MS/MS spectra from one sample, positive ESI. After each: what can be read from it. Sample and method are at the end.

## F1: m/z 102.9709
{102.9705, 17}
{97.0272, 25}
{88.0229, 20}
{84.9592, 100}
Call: Reads as inorganic or metal-containing ion. This scan alone may not settle the call. Confidence 0.78. Eluted at 4.4 min.

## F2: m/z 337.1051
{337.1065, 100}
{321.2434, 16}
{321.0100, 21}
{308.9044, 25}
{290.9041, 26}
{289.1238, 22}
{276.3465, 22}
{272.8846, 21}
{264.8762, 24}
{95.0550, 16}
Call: Best ion formula, uncertain: C18H18NaO5+. This ion alone may not settle the call. Much of the strong signal is not assigned to this ion. Eluted at 5.4 min.

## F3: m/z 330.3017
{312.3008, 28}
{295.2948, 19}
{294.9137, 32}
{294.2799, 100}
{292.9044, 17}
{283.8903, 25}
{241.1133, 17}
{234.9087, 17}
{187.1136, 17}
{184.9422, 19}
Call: Best ion formula, uncertain: C19H40NO3+. Much of the strong signal is not assigned to this ion. Eluted at 5.0 min.

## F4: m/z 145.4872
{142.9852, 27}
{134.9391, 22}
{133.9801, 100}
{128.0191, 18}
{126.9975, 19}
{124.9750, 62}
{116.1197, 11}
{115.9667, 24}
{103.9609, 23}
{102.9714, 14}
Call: Reads as inorganic or metal-containing ion. Confidence 0.80. Eluted at 4.4 min.

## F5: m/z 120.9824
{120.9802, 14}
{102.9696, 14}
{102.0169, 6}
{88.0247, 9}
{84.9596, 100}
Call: Reads as inorganic or metal-containing ion. This scan alone may not settle the call. Confidence 0.76. Eluted at 4.9 min.

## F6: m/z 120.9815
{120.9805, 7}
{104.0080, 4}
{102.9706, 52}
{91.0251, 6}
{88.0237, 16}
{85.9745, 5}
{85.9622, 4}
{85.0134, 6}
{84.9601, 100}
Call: Likely calcium adduct ion: CaCH5O4+. This scan alone may not settle the call. Confidence 0.80. Eluted at 4.2 min.

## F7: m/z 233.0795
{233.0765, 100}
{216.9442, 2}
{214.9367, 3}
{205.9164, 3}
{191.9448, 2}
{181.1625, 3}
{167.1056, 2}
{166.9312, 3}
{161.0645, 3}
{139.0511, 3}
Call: Best ion formula, uncertain: C11H14NaO4+. This ion alone may not settle the call. Eluted at 3.3 min.

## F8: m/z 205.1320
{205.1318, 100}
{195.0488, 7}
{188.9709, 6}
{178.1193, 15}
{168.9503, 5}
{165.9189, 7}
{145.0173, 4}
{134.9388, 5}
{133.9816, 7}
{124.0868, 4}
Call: Ion formula C10H18N2NaO+; adduct and structure open. This scan alone may not settle the call. Eluted at 3.2 min.

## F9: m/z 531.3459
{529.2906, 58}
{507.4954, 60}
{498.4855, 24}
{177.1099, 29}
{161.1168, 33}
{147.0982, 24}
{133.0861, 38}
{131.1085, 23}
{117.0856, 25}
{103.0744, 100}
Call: Formula: undetermined. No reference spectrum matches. Eluted at 5.3 min.

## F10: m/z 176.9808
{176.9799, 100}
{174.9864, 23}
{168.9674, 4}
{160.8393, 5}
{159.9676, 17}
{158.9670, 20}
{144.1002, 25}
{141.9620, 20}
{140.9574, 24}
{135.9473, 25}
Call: Reads as inorganic or metal-containing ion. This scan alone may not settle the call. Confidence 0.73. Eluted at 5.0 min.

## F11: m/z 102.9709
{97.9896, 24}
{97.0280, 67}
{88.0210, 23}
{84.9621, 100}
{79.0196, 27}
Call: Reads as inorganic or metal-containing ion. This scan alone may not settle the call. Confidence 0.72. Eluted at 5.2 min.

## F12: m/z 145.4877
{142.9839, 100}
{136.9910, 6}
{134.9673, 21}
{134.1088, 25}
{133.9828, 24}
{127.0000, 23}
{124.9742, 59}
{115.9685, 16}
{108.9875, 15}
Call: Reads as inorganic or metal-containing ion. This scan alone may not settle the call. Confidence 0.72. Eluted at 4.1 min.

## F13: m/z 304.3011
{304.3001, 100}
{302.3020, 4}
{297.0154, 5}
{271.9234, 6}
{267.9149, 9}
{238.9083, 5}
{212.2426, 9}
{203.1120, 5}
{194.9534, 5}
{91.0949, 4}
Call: Best ion formula, uncertain: C21H38N+. Eluted at 5.7 min.

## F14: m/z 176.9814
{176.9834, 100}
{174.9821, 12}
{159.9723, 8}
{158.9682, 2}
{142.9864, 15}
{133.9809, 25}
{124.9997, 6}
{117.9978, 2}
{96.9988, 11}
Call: Reads as inorganic or metal-containing ion. Confidence 0.80. Eluted at 4.1 min.

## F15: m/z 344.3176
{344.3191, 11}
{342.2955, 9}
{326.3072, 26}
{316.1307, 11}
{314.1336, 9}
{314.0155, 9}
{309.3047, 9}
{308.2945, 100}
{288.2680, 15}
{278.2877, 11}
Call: Tentatively the lipid Cer 20:0;O2 (C20H41NO3, [M+H]+). Confidence 0.58. Eluted at 5.3 min.
Fragment ions: m/z 344.3191 C20H42NO3+ precursor | m/z 326.3072 C20H40NO2+ (loss of H2O) | m/z 308.2945 C20H38NO+ (loss of 2 H2O) | m/z 278.2877 C19H36N+ (loss of CH6O3)

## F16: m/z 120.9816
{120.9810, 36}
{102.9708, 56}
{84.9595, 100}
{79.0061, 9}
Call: Reads as inorganic or metal-containing ion. This scan alone may not settle the call. Confidence 0.78. Eluted at 5.5 min.

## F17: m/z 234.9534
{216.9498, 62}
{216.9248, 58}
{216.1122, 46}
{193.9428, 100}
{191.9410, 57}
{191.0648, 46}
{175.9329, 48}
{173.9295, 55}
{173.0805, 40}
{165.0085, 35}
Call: Reads as inorganic or metal-containing ion. This scan alone may not settle the call. Confidence 0.65. Eluted at 4.1 min.

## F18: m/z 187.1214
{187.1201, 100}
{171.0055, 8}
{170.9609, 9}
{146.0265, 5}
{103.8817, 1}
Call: Best ion formula, uncertain: C10H16N2Na+. This ion alone may not settle the call. Eluted at 4.2 min.

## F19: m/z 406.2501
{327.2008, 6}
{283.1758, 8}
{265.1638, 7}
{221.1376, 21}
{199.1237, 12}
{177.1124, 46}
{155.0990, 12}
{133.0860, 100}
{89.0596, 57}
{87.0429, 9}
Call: Formula: undetermined. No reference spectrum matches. Eluted at 3.3 min.

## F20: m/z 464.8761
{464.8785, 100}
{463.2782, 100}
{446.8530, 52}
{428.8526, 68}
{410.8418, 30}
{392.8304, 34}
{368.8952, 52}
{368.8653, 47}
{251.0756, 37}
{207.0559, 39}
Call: Precursor loses 2 H2O to 428.8526, 3 H2O to 410.8418. Formula: undetermined. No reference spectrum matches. Eluted at 4.2 min.

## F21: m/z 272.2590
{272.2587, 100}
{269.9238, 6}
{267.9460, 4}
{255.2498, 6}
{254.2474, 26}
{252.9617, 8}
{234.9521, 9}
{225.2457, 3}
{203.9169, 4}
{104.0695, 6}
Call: Best ion formula, uncertain: C16H34NO2+. Eluted at 4.9 min.

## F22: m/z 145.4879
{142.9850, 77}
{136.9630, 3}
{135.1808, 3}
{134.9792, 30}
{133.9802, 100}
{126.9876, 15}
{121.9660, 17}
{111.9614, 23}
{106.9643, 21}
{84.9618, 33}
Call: Reads as inorganic or metal-containing ion. Confidence 0.80. Eluted at 4.9 min.

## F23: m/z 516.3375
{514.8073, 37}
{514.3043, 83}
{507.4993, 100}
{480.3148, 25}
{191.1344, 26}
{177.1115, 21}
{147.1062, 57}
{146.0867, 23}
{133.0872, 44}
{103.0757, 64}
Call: Precursor loses 2 H2O to 480.3148. Formula: undetermined. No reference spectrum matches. Eluted at 4.3 min.

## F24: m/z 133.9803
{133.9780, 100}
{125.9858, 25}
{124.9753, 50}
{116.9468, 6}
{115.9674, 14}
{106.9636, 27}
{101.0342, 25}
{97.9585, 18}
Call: Reads as inorganic or metal-containing ion. This scan alone may not settle the call. Confidence 0.76. Eluted at 4.3 min.

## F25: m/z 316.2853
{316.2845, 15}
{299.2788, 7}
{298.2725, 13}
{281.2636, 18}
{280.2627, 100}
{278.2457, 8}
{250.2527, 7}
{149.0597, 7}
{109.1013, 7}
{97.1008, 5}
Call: Ion C18H38NO3+, likely [M+H]+ of C18H37NO3; structure open. Confidence 0.81. Eluted at 4.8 min.
Fragment ions: m/z 316.2845 C18H38NO3+ precursor | m/z 298.2725 C18H36NO2+ (loss of H2O) | m/z 280.2627 C18H34NO+ (loss of 2 H2O) | m/z 250.2527 C17H32N+ (loss of CH6O3) | m/z 109.1013 C8H13+ | m/z 97.1008 C7H13+
Ranked candidates for C18H37NO3 [M+H]+: Prosopine, CC(O)CCCCCCCCCCC1CCC(O)C(CO)N1: 0.21 | 2-(hydroxymethyl)-5-tridecylpyrrolidine-3,4-diol, CCCCCCCCCCCCCC1NC(CO)C(O)C1O: 0.04 | something else: 0.75

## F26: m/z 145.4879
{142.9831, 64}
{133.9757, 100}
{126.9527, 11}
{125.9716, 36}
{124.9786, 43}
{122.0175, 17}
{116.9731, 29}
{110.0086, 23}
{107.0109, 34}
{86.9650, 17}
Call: Reads as inorganic or metal-containing ion. This scan alone may not settle the call. Confidence 0.77. Eluted at 5.4 min.

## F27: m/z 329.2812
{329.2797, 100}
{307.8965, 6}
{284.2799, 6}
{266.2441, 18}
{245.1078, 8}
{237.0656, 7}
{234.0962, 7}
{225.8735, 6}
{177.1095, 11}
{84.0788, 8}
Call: Best ion formula, uncertain: C18H37N2O3+. This scan alone may not settle the call. Eluted at 4.6 min.

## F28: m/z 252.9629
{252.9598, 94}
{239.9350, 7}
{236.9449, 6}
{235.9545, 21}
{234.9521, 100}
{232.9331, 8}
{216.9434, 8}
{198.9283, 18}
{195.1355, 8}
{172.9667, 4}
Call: Reads as inorganic or metal-containing ion. Confidence 0.80. Eluted at 4.5 min.

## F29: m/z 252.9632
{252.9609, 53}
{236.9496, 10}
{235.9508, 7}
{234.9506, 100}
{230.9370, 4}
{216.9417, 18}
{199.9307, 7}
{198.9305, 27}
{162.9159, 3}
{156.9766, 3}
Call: Reads as inorganic or metal-containing ion. Confidence 0.80. Eluted at 4.1 min.

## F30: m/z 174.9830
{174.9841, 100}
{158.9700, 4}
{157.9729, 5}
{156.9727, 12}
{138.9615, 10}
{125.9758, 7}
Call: Reads as inorganic or metal-containing ion. This scan alone may not settle the call. Confidence 0.77. Eluted at 4.6 min.

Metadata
Source: Homo sapiens
Instrument: maXis
Clinical group: healthy
Extract: ethanol-water 1:1
Method: C18 reverse phase, ESI positive, maXis
Material: facial skin swab
Project: Shiseido skin samples
MassIVE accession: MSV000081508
